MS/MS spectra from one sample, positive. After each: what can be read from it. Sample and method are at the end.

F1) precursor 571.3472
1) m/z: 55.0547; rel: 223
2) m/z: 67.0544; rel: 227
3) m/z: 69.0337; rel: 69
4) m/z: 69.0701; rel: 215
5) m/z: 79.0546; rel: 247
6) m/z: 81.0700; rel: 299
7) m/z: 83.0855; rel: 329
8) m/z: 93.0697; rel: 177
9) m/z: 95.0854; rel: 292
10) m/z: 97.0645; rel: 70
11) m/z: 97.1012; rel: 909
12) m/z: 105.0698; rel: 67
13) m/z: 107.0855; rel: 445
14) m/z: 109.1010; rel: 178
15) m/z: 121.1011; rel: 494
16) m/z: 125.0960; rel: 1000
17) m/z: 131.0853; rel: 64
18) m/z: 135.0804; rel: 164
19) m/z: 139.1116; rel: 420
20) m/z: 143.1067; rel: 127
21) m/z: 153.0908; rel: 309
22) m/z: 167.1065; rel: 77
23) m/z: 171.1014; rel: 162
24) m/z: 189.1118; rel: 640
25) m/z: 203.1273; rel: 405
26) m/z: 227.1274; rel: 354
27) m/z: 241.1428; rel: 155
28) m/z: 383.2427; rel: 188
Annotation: Tentative formulas, best first: C30H51O10+ (100% of fragment height). Assuming C30H51O10+: fragment formulas: 383.2427 C21H35O6+, 241.1428 C13H21O4+, 227.1274 C12H19O4+, 203.1273 C10H19O4+, 189.1118 C9H17O4+, 171.1014 C9H15O3+, 167.1065 C10H15O2+, 153.0908 C9H13O2+, 143.1067 C8H15O2+, 139.1116 C9H15O+, 135.0804 C9H11O+, 131.0853 C10H11+, 125.0960 C8H13O+, 121.1011 C9H13+, 109.1010 C8H13+, 107.0855 C8H11+, 105.0698 C8H9+, 97.1012 C7H13+, 97.0645 C6H9O+, 95.0854 C7H11+, 93.0697 C7H9+, 83.0855 C6H11+, 81.0700 C6H9+, 79.0546 C6H7+, 69.0701 C5H9+, 69.0337 C4H5O+, 67.0544 C5H7+, 55.0547 C4H7+. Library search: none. RT 5.7 min.

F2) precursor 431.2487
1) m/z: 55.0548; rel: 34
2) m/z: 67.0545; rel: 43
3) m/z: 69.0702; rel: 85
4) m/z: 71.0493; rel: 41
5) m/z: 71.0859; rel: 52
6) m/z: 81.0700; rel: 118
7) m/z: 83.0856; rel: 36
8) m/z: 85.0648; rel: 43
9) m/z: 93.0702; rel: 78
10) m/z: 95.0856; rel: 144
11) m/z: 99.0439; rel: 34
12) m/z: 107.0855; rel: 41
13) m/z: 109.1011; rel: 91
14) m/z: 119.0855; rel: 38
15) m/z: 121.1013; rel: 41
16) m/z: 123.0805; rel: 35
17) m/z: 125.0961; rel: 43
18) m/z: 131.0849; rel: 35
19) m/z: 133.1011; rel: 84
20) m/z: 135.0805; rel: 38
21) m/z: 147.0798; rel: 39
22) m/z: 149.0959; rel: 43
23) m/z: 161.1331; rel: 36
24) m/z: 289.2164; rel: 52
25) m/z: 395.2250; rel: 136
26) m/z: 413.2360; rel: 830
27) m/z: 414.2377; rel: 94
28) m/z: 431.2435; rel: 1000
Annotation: Low-mass fragments fit 149.0959 C10H13O+, 133.1011 C10H13+, 125.0961 C8H13O+, 109.1011 C8H13+, 95.0856 C7H11+, 93.0702 C7H9+, 85.0648 C5H9O+, 81.0700 C6H9+, 71.0859 C5H11+, 69.0702 C5H9+, 67.0545 C5H7+. No confident formula. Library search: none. RT 5.7 min.

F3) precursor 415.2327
1) m/z: 55.0547; rel: 66; assignment: C4H7+
2) m/z: 67.0545; rel: 31
3) m/z: 69.0338; rel: 17
4) m/z: 69.0701; rel: 15
5) m/z: 79.0543; rel: 26
6) m/z: 81.0700; rel: 30
7) m/z: 83.0856; rel: 87; assignment: C6H11+
8) m/z: 91.0542; rel: 16
9) m/z: 93.0699; rel: 18
10) m/z: 97.1011; rel: 270; assignment: C7H13+
11) m/z: 107.0854; rel: 73; assignment: C8H11+
12) m/z: 111.0804; rel: 15
13) m/z: 119.0855; rel: 1000; assignment: C9H11+
14) m/z: 120.0887; rel: 43
15) m/z: 125.0960; rel: 293; assignment: C8H13O+
16) m/z: 126.0994; rel: 11
17) m/z: 133.0645; rel: 10
18) m/z: 135.0803; rel: 29
19) m/z: 143.1065; rel: 16
20) m/z: 153.0910; rel: 24
21) m/z: 171.1015; rel: 36
22) m/z: 189.1120; rel: 169; assignment: C9H17O4+
23) m/z: 227.1277; rel: 96; assignment: C12H19O4+ (loss of C9H16O4)
24) m/z: 397.2221; rel: 21
25) m/z: 415.2329; rel: 70; assignment: precursor
Annotation: The ion is C21H35O8+. A better scan would help confirm this. RT 5.6 min.

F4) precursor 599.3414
1) m/z: 55.0547; rel: 213; assignment: C4H7+
2) m/z: 67.0546; rel: 194; assignment: C5H7+
3) m/z: 69.0337; rel: 51; assignment: C4H5O+
4) m/z: 69.0702; rel: 246; assignment: C5H9+
5) m/z: 79.0544; rel: 140; assignment: C6H7+
6) m/z: 81.0700; rel: 367; assignment: C6H9+
7) m/z: 83.0857; rel: 356; assignment: C6H11+
8) m/z: 93.0700; rel: 248; assignment: C7H9+
9) m/z: 95.0855; rel: 125; assignment: C7H11+
10) m/z: 97.0650; rel: 107; assignment: C6H9O+
11) m/z: 97.1011; rel: 991; assignment: C7H13+
12) m/z: 107.0854; rel: 354; assignment: C8H11+
13) m/z: 109.1012; rel: 63; assignment: C8H13+
14) m/z: 111.0803; rel: 106; assignment: C7H11O+
15) m/z: 121.1013; rel: 446; assignment: C9H13+
16) m/z: 125.0960; rel: 1000; assignment: C8H13O+
17) m/z: 135.0805; rel: 108; assignment: C9H11O+
18) m/z: 139.1117; rel: 381; assignment: C9H15O+
19) m/z: 149.0963; rel: 109; assignment: C10H13O+
20) m/z: 153.0910; rel: 241; assignment: C9H13O2+
21) m/z: 171.1016; rel: 156; assignment: C9H15O3+
22) m/z: 189.1120; rel: 648; assignment: C9H17O4+
23) m/z: 203.1271; rel: 362; assignment: C10H19O4+
24) m/z: 227.1276; rel: 467; assignment: C12H19O4+
25) m/z: 241.1429; rel: 213; assignment: C13H21O4+
26) m/z: 245.1378; rel: 126; assignment: C12H21O5+
27) m/z: 397.2220; rel: 62; assignment: C21H33O7+
28) m/z: 411.2379; rel: 204; assignment: C22H35O7+ (loss of C9H16O4)
Annotation: Best ion formula, uncertain: C31H51O11+. RT 5.8 min.

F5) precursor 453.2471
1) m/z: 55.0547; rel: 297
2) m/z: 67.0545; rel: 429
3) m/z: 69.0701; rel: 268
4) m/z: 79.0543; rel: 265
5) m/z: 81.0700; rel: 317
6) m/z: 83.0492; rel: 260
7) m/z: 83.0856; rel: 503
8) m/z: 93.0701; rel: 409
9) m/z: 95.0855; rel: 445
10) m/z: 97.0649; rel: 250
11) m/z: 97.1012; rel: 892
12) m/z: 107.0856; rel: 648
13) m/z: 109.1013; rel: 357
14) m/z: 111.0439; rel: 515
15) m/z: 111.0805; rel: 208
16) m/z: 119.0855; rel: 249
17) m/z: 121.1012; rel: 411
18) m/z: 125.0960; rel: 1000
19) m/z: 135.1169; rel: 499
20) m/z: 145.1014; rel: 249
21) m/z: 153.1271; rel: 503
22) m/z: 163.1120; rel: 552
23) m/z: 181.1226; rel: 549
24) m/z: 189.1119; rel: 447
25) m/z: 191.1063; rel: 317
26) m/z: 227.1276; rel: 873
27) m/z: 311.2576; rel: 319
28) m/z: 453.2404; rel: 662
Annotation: The ion at 227.1276 would be the monomer if this is a proton-bound dimer. Tentative formulas, best first: C24H37O8+ (100% of fragment height). Assuming C24H37O8+: main product ions: 227.1276 C12H19O4+, 191.1063 C12H15O2+, 189.1119 C9H17O4+, 181.1226 C11H17O2+, 163.1120 C11H15O+, 153.1271 C10H17O+, 145.1014 C11H13+, 135.1169 C10H15+, 125.0960 C8H13O+, 121.1012 C9H13+, 119.0855 C9H11+, 111.0805 C7H11O+, 111.0439 C6H7O2+, 109.1013 C8H13+, 107.0856 C8H11+, 97.1012 C7H13+, 97.0649 C6H9O+, 95.0855 C7H11+, 93.0701 C7H9+, 83.0856 C6H11+, 83.0492 C5H7O+, 81.0700 C6H9+, 79.0543 C6H7+, 69.0701 C5H9+, 67.0545 C5H7+, 55.0547 C4H7+. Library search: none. RT 5.6 min.

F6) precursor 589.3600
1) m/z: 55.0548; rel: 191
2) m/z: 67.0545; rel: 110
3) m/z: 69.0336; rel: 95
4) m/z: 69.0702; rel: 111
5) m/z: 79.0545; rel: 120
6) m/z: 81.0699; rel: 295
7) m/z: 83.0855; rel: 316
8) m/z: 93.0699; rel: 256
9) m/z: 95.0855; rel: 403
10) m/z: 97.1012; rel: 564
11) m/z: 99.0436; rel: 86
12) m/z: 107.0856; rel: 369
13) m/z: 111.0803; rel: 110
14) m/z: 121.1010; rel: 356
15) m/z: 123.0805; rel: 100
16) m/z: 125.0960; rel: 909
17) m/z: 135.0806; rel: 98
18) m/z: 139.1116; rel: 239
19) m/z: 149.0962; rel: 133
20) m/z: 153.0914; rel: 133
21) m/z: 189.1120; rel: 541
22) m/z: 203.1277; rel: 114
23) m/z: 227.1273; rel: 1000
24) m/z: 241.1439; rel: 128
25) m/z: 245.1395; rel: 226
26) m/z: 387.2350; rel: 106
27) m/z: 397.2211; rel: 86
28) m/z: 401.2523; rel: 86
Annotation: Low-mass fragments fit 153.0914 C9H13O2+, 149.0962 C10H13O+, 139.1116 C9H15O+, 135.0806 C9H11O+, 125.0960 C8H13O+, 123.0805 C8H11O+, 121.1010 C9H13+, 111.0803 C7H11O+, 107.0856 C8H11+, 97.1012 C7H13+, 95.0855 C7H11+, 93.0699 C7H9+, 83.0855 C6H11+, 81.0699 C6H9+, 79.0545 C6H7+, 69.0702 C5H9+, 69.0336 C4H5O+, 67.0545 C5H7+, 55.0548 C4H7+. Tentative formulas, best first: C31H49N4O7+ (100% of fragment height). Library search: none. RT 5.7 min.

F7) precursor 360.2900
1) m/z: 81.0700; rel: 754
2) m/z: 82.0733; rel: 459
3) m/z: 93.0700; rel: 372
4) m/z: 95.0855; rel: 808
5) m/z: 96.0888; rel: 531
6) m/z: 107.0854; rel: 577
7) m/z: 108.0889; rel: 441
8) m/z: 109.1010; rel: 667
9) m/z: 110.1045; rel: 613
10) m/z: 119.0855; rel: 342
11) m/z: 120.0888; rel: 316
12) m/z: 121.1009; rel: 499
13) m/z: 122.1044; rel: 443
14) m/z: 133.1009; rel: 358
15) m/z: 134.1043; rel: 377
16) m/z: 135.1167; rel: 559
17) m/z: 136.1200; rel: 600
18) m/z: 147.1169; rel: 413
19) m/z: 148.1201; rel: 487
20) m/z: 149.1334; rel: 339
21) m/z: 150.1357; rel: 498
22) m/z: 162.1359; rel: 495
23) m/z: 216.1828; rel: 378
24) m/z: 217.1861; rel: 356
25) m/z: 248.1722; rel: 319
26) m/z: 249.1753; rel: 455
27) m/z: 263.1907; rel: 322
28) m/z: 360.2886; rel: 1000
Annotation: Low-mass fragments fit 147.1169 C11H15+, 135.1167 C10H15+, 133.1009 C10H13+, 121.1009 C9H13+, 119.0855 C9H11+, 109.1010 C8H13+, 107.0854 C8H11+, 95.0855 C7H11+, 93.0700 C7H9+, 81.0700 C6H9+. Tentative formulas, best first: C23H38NO2+ (42% of fragment height). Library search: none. RT 5.8 min.

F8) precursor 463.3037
1) m/z: 71.0494; rel: 237; assignment: C4H7O+
2) m/z: 81.0702; rel: 749; assignment: C6H9+
3) m/z: 93.0700; rel: 450; assignment: C7H9+
4) m/z: 95.0492; rel: 224; assignment: C6H7O+
5) m/z: 95.0857; rel: 559; assignment: C7H11+
6) m/z: 99.0441; rel: 398; assignment: C5H7O2+
7) m/z: 99.0807; rel: 404; assignment: C6H11O+
8) m/z: 107.0856; rel: 828; assignment: C8H11+
9) m/z: 109.1013; rel: 484; assignment: C8H13+
10) m/z: 111.0804; rel: 217; assignment: C7H11O+
11) m/z: 119.0856; rel: 545; assignment: C9H11+
12) m/z: 121.1013; rel: 420; assignment: C9H13+
13) m/z: 123.0804; rel: 574; assignment: C8H11O+
14) m/z: 125.0596; rel: 239; assignment: C7H9O2+
15) m/z: 125.0962; rel: 1000; assignment: C8H13O+
16) m/z: 127.1118; rel: 240; assignment: C8H15O+
17) m/z: 131.0860; rel: 414; assignment: C10H11+
18) m/z: 133.1009; rel: 458; assignment: C10H13+
19) m/z: 145.1012; rel: 428; assignment: C11H13+
20) m/z: 149.0962; rel: 424; assignment: C10H13O+
21) m/z: 151.1117; rel: 256; assignment: C10H15O+
22) m/z: 163.1116; rel: 429; assignment: C11H15O+
23) m/z: 165.1275; rel: 405; assignment: C11H17O+
24) m/z: 185.1326; rel: 223; assignment: C14H17+
25) m/z: 209.1167; rel: 636; assignment: C12H17O3+
26) m/z: 253.1952; rel: 469; assignment: C19H25+
27) m/z: 271.2043; rel: 980
28) m/z: 289.2161; rel: 964; assignment: C19H29O2+ (loss of C8H14O4)
Annotation: Best ion formula, uncertain: C27H43O6+. RT 5.6 min.

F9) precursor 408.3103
1) m/z: 81.0700; rel: 46; assignment: C6H9+
2) m/z: 93.0697; rel: 57; assignment: C7H9+
3) m/z: 95.0855; rel: 66; assignment: C7H11+
4) m/z: 107.0855; rel: 82; assignment: C8H11+
5) m/z: 109.1011; rel: 42; assignment: C8H13+
6) m/z: 111.0802; rel: 38
7) m/z: 119.0853; rel: 55; assignment: C9H11+
8) m/z: 121.1012; rel: 49; assignment: C9H13+
9) m/z: 133.1007; rel: 68; assignment: C10H13+
10) m/z: 135.1169; rel: 49; assignment: C10H15+
11) m/z: 145.1009; rel: 72; assignment: C11H13+
12) m/z: 147.1169; rel: 57; assignment: C11H15+
13) m/z: 159.1168; rel: 61; assignment: C12H15+
14) m/z: 173.1321; rel: 40; assignment: C13H17+
15) m/z: 199.1482; rel: 34
16) m/z: 213.1634; rel: 97; assignment: C16H21+ (loss of C8H21NO4)
17) m/z: 227.1794; rel: 37
18) m/z: 249.1456; rel: 56
19) m/z: 257.0433; rel: 38
20) m/z: 285.2215; rel: 44
21) m/z: 319.2406; rel: 96
22) m/z: 337.2520; rel: 461; assignment: C24H33O+ (loss of H9NO3)
23) m/z: 338.2563; rel: 43
24) m/z: 355.2629; rel: 1000; assignment: C24H35O2+ (loss of 2 H2O + NH3)
25) m/z: 356.2664; rel: 133
26) m/z: 373.2740; rel: 302; assignment: C24H37O3+ (loss of H2O + NH3)
27) m/z: 374.2755; rel: 41
28) m/z: 408.3124; rel: 59; assignment: precursor
Annotation: Tentatively 7alpha-hydroxy-3-oxo-5beta-cholan-24-oate, CC(CCC(=O)O)C1CCC2C3C(O)CC4CC(=O)CCC4(C)C3CCC12C or a related isomer (C24H38O4, [M+NH4]+). Class: Steroids and steroid derivatives. RT 5.8 min.
Ranked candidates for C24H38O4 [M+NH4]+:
- Apocholic acid, CC(CCC(=O)O)C1CCC2=C3CCC4CC(O)CCC4(C)C3CC(O)C21C, p=0.30
- 7alpha-hydroxy-3-oxo-5beta-cholan-24-oate, CC(CCC(=O)O)C1CCC2C3C(O)CC4CC(=O)CCC4(C)C3CCC12C, p=0.12
- something else, p=0.58

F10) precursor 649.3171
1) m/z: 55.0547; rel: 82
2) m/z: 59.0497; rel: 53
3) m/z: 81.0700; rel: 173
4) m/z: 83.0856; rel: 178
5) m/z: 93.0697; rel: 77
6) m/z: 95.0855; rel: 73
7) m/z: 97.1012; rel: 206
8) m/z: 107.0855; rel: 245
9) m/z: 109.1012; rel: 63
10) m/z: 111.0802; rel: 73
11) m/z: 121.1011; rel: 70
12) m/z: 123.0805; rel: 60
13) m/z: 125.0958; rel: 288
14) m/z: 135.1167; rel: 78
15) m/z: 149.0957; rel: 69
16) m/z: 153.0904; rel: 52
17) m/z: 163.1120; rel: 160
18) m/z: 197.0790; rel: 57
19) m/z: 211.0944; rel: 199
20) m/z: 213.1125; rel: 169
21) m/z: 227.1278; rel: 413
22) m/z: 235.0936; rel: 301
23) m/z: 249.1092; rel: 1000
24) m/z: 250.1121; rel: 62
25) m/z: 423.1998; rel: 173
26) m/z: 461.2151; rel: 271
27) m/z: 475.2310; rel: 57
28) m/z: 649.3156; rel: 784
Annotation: Low-mass fragments fit 163.1120 C11H15O+, 149.0957 C10H13O+, 135.1167 C10H15+, 125.0958 C8H13O+, 123.0805 C8H11O+, 121.1011 C9H13+, 111.0802 C7H11O+, 109.1012 C8H13+, 107.0855 C8H11+, 97.1012 C7H13+, 95.0855 C7H11+, 93.0697 C7H9+, 83.0856 C6H11+, 81.0700 C6H9+, 59.0497 C3H7O+, 55.0547 C4H7+. Tentative formulas, best first: C32H50NaO12+ (100% of fragment height). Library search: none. RT 5.8 min.

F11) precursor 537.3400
1) m/z: 55.0547; rel: 334; assignment: C4H7+
2) m/z: 67.0547; rel: 377; assignment: C5H7+
3) m/z: 71.0857; rel: 398; assignment: C5H11+
4) m/z: 79.0543; rel: 243; assignment: C6H7+
5) m/z: 81.0700; rel: 278; assignment: C6H9+
6) m/z: 83.0856; rel: 268; assignment: C6H11+
7) m/z: 91.0541; rel: 272; assignment: C7H7+
8) m/z: 93.0699; rel: 317; assignment: C7H9+
9) m/z: 95.0854; rel: 319; assignment: C7H11+
10) m/z: 97.1010; rel: 764; assignment: C7H13+
11) m/z: 99.0804; rel: 288; assignment: C6H11O+
12) m/z: 107.0853; rel: 523; assignment: C8H11+
13) m/z: 109.1012; rel: 247; assignment: C8H13+
14) m/z: 119.0856; rel: 245; assignment: C9H11+
15) m/z: 121.1011; rel: 236; assignment: C9H13+
16) m/z: 125.0961; rel: 995; assignment: C8H13O+
17) m/z: 133.1011; rel: 419; assignment: C10H13+
18) m/z: 141.0910; rel: 425; assignment: C8H13O2+
19) m/z: 149.0958; rel: 378; assignment: C10H13O+
20) m/z: 159.1168; rel: 245; assignment: C12H15+
21) m/z: 161.0958; rel: 262; assignment: C11H13O+
22) m/z: 163.1120; rel: 236; assignment: C11H15O+
23) m/z: 177.1275; rel: 268; assignment: C12H17O+
24) m/z: 189.1118; rel: 492; assignment: C9H17O4+
25) m/z: 227.1275; rel: 792; assignment: C12H19O4+
26) m/z: 245.1388; rel: 292; assignment: C12H21O5+
27) m/z: 275.2000; rel: 1000; assignment: C18H27O2+
28) m/z: 293.2107; rel: 247; assignment: C18H29O3+
Annotation: Best ion formula, uncertain: C30H49O8+. A better scan would help confirm this. RT 5.6 min.

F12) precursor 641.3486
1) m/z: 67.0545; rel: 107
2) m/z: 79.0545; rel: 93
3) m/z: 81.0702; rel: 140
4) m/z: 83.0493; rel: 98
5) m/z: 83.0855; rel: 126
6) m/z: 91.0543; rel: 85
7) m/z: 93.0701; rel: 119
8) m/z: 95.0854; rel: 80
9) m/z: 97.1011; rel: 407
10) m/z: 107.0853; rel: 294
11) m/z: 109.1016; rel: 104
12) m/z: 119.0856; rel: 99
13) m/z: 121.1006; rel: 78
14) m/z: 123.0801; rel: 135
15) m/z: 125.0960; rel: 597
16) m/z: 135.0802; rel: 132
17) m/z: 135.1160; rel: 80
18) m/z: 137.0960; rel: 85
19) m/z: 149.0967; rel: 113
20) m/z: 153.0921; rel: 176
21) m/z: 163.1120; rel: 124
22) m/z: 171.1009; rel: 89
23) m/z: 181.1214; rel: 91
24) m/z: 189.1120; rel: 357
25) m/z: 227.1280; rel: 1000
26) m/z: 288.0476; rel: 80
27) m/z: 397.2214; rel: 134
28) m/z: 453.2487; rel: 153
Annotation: Low-mass fragments fit 163.1120 C11H15O+, 137.0960 C9H13O+, 135.0802 C9H11O+, 125.0960 C8H13O+, 123.0801 C8H11O+, 121.1006 C9H13+, 119.0856 C9H11+, 109.1016 C8H13+, 107.0853 C8H11+, 97.1011 C7H13+, 95.0854 C7H11+, 93.0701 C7H9+, 91.0543 C7H7+, 83.0855 C6H11+, 83.0493 C5H7O+, 81.0702 C6H9+, 79.0545 C6H7+, 67.0545 C5H7+. No confident formula. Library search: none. RT 5.6 min.

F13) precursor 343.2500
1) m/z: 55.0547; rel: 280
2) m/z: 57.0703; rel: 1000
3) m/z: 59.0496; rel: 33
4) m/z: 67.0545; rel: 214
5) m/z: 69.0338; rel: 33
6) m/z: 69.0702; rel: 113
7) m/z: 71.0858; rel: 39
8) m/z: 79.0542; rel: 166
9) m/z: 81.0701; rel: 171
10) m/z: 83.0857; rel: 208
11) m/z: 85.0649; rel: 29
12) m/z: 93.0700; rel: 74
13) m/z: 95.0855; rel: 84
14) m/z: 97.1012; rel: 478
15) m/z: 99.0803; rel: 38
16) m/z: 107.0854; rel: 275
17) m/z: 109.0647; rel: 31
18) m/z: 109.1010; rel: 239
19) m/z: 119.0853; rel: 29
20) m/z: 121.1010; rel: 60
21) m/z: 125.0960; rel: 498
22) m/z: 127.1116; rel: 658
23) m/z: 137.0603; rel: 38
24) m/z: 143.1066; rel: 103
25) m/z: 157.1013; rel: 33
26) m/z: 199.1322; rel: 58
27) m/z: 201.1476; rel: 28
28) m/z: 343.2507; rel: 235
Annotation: Low-mass fragments fit 143.1066 C8H15O2+, 127.1116 C8H15O+, 125.0960 C8H13O+, 121.1010 C9H13+, 109.1010 C8H13+, 107.0854 C8H11+, 97.1012 C7H13+, 95.0855 C7H11+, 93.0700 C7H9+, 83.0857 C6H11+, 81.0701 C6H9+, 79.0542 C6H7+, 69.0702 C5H9+, 67.0545 C5H7+, 57.0703 C4H9+, 55.0547 C4H7+. No confident formula. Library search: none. RT 5.7 min.

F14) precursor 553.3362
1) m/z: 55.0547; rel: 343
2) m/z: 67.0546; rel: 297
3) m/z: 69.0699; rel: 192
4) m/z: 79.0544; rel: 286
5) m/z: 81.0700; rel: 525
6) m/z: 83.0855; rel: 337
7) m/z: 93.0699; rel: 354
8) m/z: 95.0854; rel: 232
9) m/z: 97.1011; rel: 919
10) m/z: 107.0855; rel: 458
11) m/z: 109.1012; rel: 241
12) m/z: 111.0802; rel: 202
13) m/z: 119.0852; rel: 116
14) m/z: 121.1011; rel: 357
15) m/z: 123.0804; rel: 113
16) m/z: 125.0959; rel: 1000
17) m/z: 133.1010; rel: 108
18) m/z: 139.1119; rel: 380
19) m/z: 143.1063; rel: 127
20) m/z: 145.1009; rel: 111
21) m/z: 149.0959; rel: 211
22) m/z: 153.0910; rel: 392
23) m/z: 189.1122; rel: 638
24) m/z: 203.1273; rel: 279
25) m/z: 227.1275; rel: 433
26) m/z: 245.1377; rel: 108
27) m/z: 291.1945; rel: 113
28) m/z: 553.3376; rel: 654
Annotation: Tentative formulas, best first: C30H49O9+ (100% of fragment height). Assuming C30H49O9+: fragments: 291.1945 C18H27O3+, 245.1377 C12H21O5+, 227.1275 C12H19O4+, 203.1273 C10H19O4+, 189.1122 C9H17O4+, 153.0910 C9H13O2+, 149.0959 C10H13O+, 145.1009 C11H13+, 143.1063 C8H15O2+, 139.1119 C9H15O+, 133.1010 C10H13+, 125.0959 C8H13O+, 123.0804 C8H11O+, 121.1011 C9H13+, 119.0852 C9H11+, 111.0802 C7H11O+, 109.1012 C8H13+, 107.0855 C8H11+, 97.1011 C7H13+, 95.0854 C7H11+, 93.0699 C7H9+, 83.0855 C6H11+, 81.0700 C6H9+, 79.0544 C6H7+, 69.0699 C5H9+, 67.0546 C5H7+, 55.0547 C4H7+. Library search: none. RT 5.7 min.

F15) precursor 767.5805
1) m/z: 81.0700; rel: 67; assignment: C6H9+
2) m/z: 95.0854; rel: 71; assignment: C7H11+
3) m/z: 107.0854; rel: 59; assignment: C8H11+
4) m/z: 109.1011; rel: 55; assignment: C8H13+
5) m/z: 119.0854; rel: 37
6) m/z: 121.1011; rel: 62; assignment: C9H13+
7) m/z: 133.1010; rel: 40; assignment: C10H13+
8) m/z: 135.1165; rel: 88; assignment: C10H15+
9) m/z: 147.1168; rel: 61; assignment: C11H15+
10) m/z: 149.1322; rel: 74; assignment: C11H17+
11) m/z: 161.1324; rel: 72; assignment: C12H17+
12) m/z: 175.1485; rel: 65; assignment: C13H19+
13) m/z: 181.1220; rel: 38
14) m/z: 189.1638; rel: 52; assignment: C14H21+
15) m/z: 195.1377; rel: 60; assignment: C12H19O2+
16) m/z: 201.1639; rel: 38
17) m/z: 203.1795; rel: 38
18) m/z: 215.1791; rel: 100; assignment: C16H23+
19) m/z: 221.1534; rel: 73; assignment: C14H21O2+
20) m/z: 229.1948; rel: 48; assignment: C17H25+
21) m/z: 243.2103; rel: 55; assignment: C18H27+
22) m/z: 247.1687; rel: 64; assignment: C16H23O2+
23) m/z: 261.1849; rel: 37
24) m/z: 275.2000; rel: 59; assignment: C18H27O2+
25) m/z: 321.2575; rel: 68; assignment: C24H33+
26) m/z: 339.2679; rel: 130; assignment: C24H35O+
27) m/z: 357.2785; rel: 1000; assignment: C24H37O2+
28) m/z: 358.2818; rel: 110
Annotation: Tentatively CC(CCC(=O)OC1CCC2(C)C(CCC3C2CC(O)C2(C)C(C(C)CCC(=O)O)CCC32)C1)C1CCC2C3CCC4CC(O)CCC4(C)C3CC(O)C12C or a related isomer (C48H78O7, [M+H]+). RT 5.8 min.

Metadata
Sample origin: Homo sapiens
Acquired on: Q Exactive
Study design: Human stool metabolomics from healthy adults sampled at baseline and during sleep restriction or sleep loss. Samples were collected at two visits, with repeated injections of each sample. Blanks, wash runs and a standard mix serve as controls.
Run details: time: visit 1; method: C18 reverse phase, positive mode, Q Exactive; extract: ethanol-water (9:1); material: stool; treatment: sleep restriction/sleep loss
Study: ONR Primary - Stool
MassIVE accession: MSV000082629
